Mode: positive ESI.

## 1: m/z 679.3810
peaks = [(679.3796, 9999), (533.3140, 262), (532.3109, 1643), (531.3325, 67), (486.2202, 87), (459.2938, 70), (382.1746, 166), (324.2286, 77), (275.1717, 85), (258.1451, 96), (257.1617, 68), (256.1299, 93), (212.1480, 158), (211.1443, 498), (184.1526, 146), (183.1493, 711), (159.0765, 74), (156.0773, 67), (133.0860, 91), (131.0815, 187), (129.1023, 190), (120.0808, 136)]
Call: C34H52N6NaO7+; most likely C34H52N6O7 as [M+Na]+. No structure assigned. A better scan would help confirm this. Eluted at 213 s.
Candidates for C34H52N6O7 [M+Na]+, with the chance of each: CC(C)C(N)C(=O)NC(C(=O)NC(C(=O)N1CCCC1C(=O)N1CCCC1C(=O)NC(Cc1ccccc1)C(=O)O)C(C)C)C(C)C, p=12%; not listed, p=88%
Peaks: m/z 679.3796 C34H52N6NaO7+ precursor; m/z 532.3109 C25H43N5NaO6+; m/z 382.1746 C19H25N3NaO4+; m/z 324.2286 C17H30N3O3+; m/z 275.1717 C11H23N4O4+; m/z 258.1451 C11H20N3O4+; m/z 256.1299 C11H18N3O4+; m/z 211.1443 C11H19N2O2+; m/z 183.1493 C10H19N2O+; m/z 159.0765 C6H11N2O3+; m/z 156.0773 C6H10N3O2+; m/z 131.0815 C5H11N2O2+

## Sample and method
Source: Pseudomonas sp. OV508
Mass spectrometer: Q Exactive
This injection: medium: R2A; material: culture supernatant; extract: methanol-water (1:1); method: C18 reverse phase, positive mode, Q Exactive; strain: Pseudomonas sp. OV508
Dataset: Populus trees 153 microbial isolates
MassIVE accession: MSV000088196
